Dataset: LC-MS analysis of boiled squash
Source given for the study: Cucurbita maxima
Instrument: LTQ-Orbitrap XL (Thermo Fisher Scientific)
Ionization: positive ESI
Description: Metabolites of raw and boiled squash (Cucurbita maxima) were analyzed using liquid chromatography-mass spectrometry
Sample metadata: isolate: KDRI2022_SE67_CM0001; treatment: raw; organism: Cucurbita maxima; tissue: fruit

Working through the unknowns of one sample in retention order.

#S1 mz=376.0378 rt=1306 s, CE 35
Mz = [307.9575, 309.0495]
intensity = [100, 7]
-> Tentative composition C15H17Cl3N3O2+. This scan alone may not settle the call. Some main peaks are unassigned, so the spectrum may be mixed.

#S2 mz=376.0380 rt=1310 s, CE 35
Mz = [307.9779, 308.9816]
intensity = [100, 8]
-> Tentative composition C15H17Cl3N3O2+. This scan alone may not settle the call.

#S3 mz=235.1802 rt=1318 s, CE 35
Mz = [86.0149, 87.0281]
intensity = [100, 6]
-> Tentative composition C14H23N2O+. (p = 0.67)

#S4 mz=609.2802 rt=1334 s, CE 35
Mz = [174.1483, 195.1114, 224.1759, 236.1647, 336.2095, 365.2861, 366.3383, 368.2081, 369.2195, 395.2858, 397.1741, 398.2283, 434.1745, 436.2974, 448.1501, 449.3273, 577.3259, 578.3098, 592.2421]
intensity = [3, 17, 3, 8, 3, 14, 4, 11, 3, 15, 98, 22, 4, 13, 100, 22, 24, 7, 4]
assignment = ["", "C10H15N2O2+", "", "C14H22NO2+", "", "C26H37O+", "", "C19H30NO6+", "", "", "C22H25N2O5+", "", "", "", "", "", "", "", ""]
-> Tentatively Methoserpidine, COC(=O)C1C2CC3c4[nH]c5ccc(OC)cc5c4CCN3CC2CC(OC(=O)c2cc(OC)c(OC)c(OC)c2)C1OC or a related isomer (C33H40N2O9, [M+H]+). This scan alone may not settle the call. (p = 0.51).
Structure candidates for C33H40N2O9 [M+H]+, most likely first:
Reserpine, COC(=O)C1C2CC3c4[nH]c5cc(OC)ccc5c4CCN3CC2CC(OC(=O)c2cc(OC)c(OC)c(OC)c2)C1OC 0.30
Methoserpidine, COC(=O)C1C2CC3c4[nH]c5ccc(OC)cc5c4CCN3CC2CC(OC(=O)c2cc(OC)c(OC)c(OC)c2)C1OC 0.17
not listed 0.53

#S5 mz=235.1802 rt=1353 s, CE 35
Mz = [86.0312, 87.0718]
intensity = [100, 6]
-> Tentative composition C14H23N2O+. Some main peaks are unassigned, so the spectrum may be mixed.

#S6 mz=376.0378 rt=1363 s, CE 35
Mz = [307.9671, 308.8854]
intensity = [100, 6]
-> Likely Prochloraz, CCCN(CCOc1c(Cl)cc(Cl)cc1Cl)C(=O)n1ccnc1 (C15H16Cl3N3O2, [M+H]+). This scan alone may not settle the call. (p = 0.81).
Structure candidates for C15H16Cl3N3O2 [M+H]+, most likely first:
Prochloraz, CCCN(CCOc1c(Cl)cc(Cl)cc1Cl)C(=O)n1ccnc1 0.81
not listed 0.19

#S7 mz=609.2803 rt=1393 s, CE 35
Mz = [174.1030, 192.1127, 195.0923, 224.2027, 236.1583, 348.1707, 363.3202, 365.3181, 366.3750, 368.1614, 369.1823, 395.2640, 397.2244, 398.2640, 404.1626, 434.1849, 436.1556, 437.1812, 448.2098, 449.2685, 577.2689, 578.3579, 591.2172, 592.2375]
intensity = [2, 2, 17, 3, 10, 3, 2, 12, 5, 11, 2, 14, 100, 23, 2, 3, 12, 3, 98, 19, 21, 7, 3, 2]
assignment = ["", "", "C13H11N2+", "", "", "", "", "", "", "", "", "", "", "", "", "", "", "", "C27H30NO5+", "", "", "", "", ""]
-> [M+H]+ of C33H40N2O9; best candidate, uncertain: Reserpine, COC(=O)C1C2CC3c4[nH]c5cc(OC)ccc5c4CCN3CC2CC(OC(=O)c2cc(OC)c(OC)c(OC)c2)C1OC. This scan alone may not settle the call. (p = 0.57).
Structure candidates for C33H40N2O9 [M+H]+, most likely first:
Reserpine, COC(=O)C1C2CC3c4[nH]c5cc(OC)ccc5c4CCN3CC2CC(OC(=O)c2cc(OC)c(OC)c(OC)c2)C1OC 0.57
Methoserpidine, COC(=O)C1C2CC3c4[nH]c5ccc(OC)cc5c4CCN3CC2CC(OC(=O)c2cc(OC)c(OC)c(OC)c2)C1OC 0.04
not listed 0.39

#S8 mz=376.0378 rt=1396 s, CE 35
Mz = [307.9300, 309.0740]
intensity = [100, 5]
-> Reads as inorganic or metal-containing ion. (p = 0.80)

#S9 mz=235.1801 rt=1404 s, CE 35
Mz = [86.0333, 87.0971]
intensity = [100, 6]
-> Tentative composition C14H23N2O+. Some main peaks are unassigned, so the spectrum may be mixed.

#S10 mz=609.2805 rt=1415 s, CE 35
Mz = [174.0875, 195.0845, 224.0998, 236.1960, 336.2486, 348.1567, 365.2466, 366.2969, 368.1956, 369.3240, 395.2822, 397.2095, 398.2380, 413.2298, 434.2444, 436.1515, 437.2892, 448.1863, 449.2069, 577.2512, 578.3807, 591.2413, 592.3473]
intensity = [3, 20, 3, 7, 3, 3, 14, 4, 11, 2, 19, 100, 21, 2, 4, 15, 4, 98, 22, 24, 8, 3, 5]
assignment = ["", "C7H15O6+", "", "", "", "", "", "", "", "", "", "", "", "", "", "", "", "", "", "C32H37N2O8+", "", "", ""]
-> [M+H]+ of C33H40N2O9; best candidate, uncertain: Reserpine, COC(=O)C1C2CC3c4[nH]c5cc(OC)ccc5c4CCN3CC2CC(OC(=O)c2cc(OC)c(OC)c(OC)c2)C1OC. (p = 0.56).
Structure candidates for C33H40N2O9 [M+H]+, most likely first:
Reserpine, COC(=O)C1C2CC3c4[nH]c5cc(OC)ccc5c4CCN3CC2CC(OC(=O)c2cc(OC)c(OC)c(OC)c2)C1OC 0.56
Methoserpidine, COC(=O)C1C2CC3c4[nH]c5ccc(OC)cc5c4CCN3CC2CC(OC(=O)c2cc(OC)c(OC)c(OC)c2)C1OC 0.21
not listed 0.23

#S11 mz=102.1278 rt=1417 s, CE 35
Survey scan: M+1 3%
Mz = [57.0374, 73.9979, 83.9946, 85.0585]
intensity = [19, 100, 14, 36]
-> Tentative composition C6H16N+. Some main peaks are unassigned, so the spectrum may be mixed.

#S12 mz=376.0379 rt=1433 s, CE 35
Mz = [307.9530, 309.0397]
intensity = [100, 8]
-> Tentative composition C15H17Cl3N3O2+. This scan alone may not settle the call. Some main peaks are unassigned, so the spectrum may be mixed.

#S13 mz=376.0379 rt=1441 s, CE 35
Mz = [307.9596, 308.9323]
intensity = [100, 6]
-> Tentative composition C15H17Cl3N3O2+. This scan alone may not settle the call. Some main peaks are unassigned, so the spectrum may be mixed.

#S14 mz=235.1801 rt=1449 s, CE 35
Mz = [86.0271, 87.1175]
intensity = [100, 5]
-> Tentative composition C14H23N2O+. Some main peaks are unassigned, so the spectrum may be mixed.

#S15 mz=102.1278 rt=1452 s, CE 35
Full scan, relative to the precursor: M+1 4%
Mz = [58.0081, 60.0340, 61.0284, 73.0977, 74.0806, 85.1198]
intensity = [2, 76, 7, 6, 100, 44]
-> Tentative composition C6H16N+. Some main peaks are unassigned, so the spectrum may be mixed.

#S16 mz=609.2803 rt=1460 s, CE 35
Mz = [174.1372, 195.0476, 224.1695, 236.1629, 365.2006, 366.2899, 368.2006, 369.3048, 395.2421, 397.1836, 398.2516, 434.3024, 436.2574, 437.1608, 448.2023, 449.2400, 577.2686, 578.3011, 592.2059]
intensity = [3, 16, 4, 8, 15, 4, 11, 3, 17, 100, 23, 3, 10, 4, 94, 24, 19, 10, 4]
assignment = ["", "", "", "C14H22NO2+", "C26H25N2+", "", "C26H26NO+", "", "", "", "", "", "", "C25H25O7+", "", "", "", "", ""]
-> [M+H]+ of C33H40N2O9; best candidate, uncertain: Reserpine, COC(=O)C1C2CC3c4[nH]c5cc(OC)ccc5c4CCN3CC2CC(OC(=O)c2cc(OC)c(OC)c(OC)c2)C1OC. This scan alone may not settle the call. (p = 0.51).
Structure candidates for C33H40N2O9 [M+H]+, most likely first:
Reserpine, COC(=O)C1C2CC3c4[nH]c5cc(OC)ccc5c4CCN3CC2CC(OC(=O)c2cc(OC)c(OC)c(OC)c2)C1OC 0.51
Methoserpidine, COC(=O)C1C2CC3c4[nH]c5ccc(OC)cc5c4CCN3CC2CC(OC(=O)c2cc(OC)c(OC)c(OC)c2)C1OC 0.12
COC(=O)C1C2CC3C4N=c5cc(OC)ccc5=C4CCN3CC2CC(OC(=O)c2cc(OC)c(OC)c(OC)c2)C1OC 0.03
COC(=O)C1C2CC3c4[nH]c5cc(CO)ccc5c4CCN3CC2CC(OC(=O)c2cc(OC)c(OC)c(OC)c2)C1OC 0.03
not listed 0.31

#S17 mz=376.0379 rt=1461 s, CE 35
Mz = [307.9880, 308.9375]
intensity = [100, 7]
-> Likely Prochloraz, CCCN(CCOc1c(Cl)cc(Cl)cc1Cl)C(=O)n1ccnc1 (C15H16Cl3N3O2, [M+H]+). This scan alone may not settle the call. (p = 0.81).
Structure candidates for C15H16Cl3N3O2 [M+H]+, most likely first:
Prochloraz, CCCN(CCOc1c(Cl)cc(Cl)cc1Cl)C(=O)n1ccnc1 0.81
not listed 0.19

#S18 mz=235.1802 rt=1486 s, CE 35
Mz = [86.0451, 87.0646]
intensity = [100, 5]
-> Tentative composition C14H23N2O+. Some main peaks are unassigned, so the spectrum may be mixed.

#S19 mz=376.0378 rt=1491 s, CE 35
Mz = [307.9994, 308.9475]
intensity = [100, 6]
assignment = ["C12H13Cl3NO2+", ""]
-> [M+H]+ of C15H16Cl3N3O2; best candidate, uncertain: Prochloraz, CCCN(CCOc1c(Cl)cc(Cl)cc1Cl)C(=O)n1ccnc1. This scan alone may not settle the call. (p = 0.67).
Structure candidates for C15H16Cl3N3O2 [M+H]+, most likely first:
Prochloraz, CCCN(CCOc1c(Cl)cc(Cl)cc1Cl)C(=O)n1ccnc1 0.67
not listed 0.33
